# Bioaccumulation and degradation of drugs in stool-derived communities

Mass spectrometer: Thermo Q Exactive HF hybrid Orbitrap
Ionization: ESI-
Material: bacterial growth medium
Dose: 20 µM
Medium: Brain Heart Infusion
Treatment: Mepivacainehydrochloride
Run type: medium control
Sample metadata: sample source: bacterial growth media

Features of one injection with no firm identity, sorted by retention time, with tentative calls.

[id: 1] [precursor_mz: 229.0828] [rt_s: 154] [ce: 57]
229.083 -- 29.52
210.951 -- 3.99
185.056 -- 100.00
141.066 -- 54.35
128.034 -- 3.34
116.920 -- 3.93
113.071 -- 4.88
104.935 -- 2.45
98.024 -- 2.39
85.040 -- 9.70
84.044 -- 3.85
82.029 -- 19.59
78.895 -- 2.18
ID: [M-H]- of C9H14N2O5; probably CC(O)C(NC(=O)C1CCC(=O)N1)C(=O)O or a near isomer. Class: Carboxylic acids and derivatives.
Chance of each structure for C9H14N2O5 [M-H]-: 72% CC(O)C(NC(=O)C1CCC(=O)N1)C(=O)O | 28% none of these
Peak formulas, by exact mass: 229.083 precursor | 185.056 C7H9N2O4- loss of C2H4O | 141.066 C6H9N2O2- loss of C3H4O3 | 113.071 C5H9N2O- | 85.040 C3H5N2O- | 82.029 C4H4NO-

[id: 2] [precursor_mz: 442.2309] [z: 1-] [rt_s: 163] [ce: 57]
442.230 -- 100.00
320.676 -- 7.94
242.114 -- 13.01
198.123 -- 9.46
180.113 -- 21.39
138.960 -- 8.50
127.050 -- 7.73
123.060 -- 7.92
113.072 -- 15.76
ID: Best ion formula, uncertain: C19H32N5O7-.
Peak formulas, by exact mass: 442.230 precursor | 198.123 C9H16N3O2- | 180.113 C9H14N3O- | 127.050 C5H7N2O2- | 113.072 C5H9N2O-

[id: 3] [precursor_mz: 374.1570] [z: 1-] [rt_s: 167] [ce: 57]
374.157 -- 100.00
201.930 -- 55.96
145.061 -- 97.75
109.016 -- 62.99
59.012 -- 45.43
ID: C15H24N3O8-; most likely C15H25N3O8 as [M-H]-. No structure assigned. This scan alone may not settle the call.
Chance of each structure for C15H25N3O8 [M-H]-: 5% Glu-Asp-Ile, CCC(C)C(NC(=O)C(CC(=O)O)NC(=O)C(N)CCC(=O)O)C(=O)O | 5% Glu-Asp-Leu, CC(C)CC(NC(=O)C(CC(=O)O)NC(=O)C(N)CCC(=O)O)C(=O)O | 90% none of these
Peak formulas, by exact mass: 374.157 precursor | 145.061 C5H9N2O3-

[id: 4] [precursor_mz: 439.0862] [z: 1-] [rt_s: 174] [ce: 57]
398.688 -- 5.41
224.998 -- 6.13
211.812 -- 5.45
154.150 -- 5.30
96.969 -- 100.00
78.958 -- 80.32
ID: Tentative formulas, best first: C12H24O15P- 0.69; C13H20N4O11P- 0.30. If right, neutral C12H25O15P, [M-H]-. If C12H24O15P-: fragments: 224.998 C2H10O10P-, 96.969 H2O4P-, 78.958 O3P-. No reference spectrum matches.

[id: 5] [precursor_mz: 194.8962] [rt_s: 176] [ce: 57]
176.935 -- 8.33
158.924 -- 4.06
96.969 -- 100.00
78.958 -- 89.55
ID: Reads as inorganic or metal-containing ion. The spectrum may be mixed.

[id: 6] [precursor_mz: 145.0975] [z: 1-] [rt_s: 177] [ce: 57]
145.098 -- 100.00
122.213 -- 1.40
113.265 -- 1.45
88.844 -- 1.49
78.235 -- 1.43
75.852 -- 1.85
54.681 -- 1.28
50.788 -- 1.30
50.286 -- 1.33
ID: Ion formula C6H13N2O2-; adduct and structure open. May be an in-source fragment.

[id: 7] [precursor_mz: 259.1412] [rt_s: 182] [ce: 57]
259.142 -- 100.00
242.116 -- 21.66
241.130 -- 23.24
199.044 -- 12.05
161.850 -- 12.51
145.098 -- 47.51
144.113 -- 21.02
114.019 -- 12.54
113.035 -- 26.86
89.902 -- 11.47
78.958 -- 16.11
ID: Mass differences fit H2O to 241.130. Tentative formulas, best first: C10H19N4O4- 0.84. If right, neutral C10H20N4O4, [M-H]-. If C10H19N4O4-: main product ions: 241.130 C10H17N4O3-, 145.098 C6H13N2O2-, 144.113 C6H14N3O-, 114.019 C4H4NO3-, 113.035 C4H5N2O2-. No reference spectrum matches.

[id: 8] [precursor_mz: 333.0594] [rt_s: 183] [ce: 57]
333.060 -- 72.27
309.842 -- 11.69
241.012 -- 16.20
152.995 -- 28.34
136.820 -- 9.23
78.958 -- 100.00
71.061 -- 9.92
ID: C9H18O11P-; most likely C9H19O11P as [M-H]-. No structure assigned.
Chance of each structure for C9H19O11P [M-H]-: 49% Glycerylphosphoinositol, O=P(O)(OCC(O)CO)OC1C(O)C(O)C(O)C(O)C1O | 7% O=P(O)(OCC(O)CO)OC1OC(CO)C(O)C(O)C1O | 3% O=P(O)(OC(CO)CO)OC1C(O)C(O)C(O)C(O)C1O (in silico) | 41% none of these
Peak formulas, by exact mass: 333.060 precursor | 241.012 C6H10O8P- loss of C3H8O3 | 152.995 C3H6O5P- | 78.958 O3P-

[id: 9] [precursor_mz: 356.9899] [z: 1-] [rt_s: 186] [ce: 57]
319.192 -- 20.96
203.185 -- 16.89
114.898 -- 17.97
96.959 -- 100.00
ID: Reads as inorganic or metal-containing ion.

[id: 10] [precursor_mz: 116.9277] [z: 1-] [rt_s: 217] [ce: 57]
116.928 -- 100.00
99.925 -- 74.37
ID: Reads as inorganic or metal-containing ion.

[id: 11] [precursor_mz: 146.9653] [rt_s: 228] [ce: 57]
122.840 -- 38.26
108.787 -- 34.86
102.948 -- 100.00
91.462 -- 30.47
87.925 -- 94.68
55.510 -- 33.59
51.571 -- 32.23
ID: Reads as inorganic or metal-containing ion. This scan alone may not settle the call.
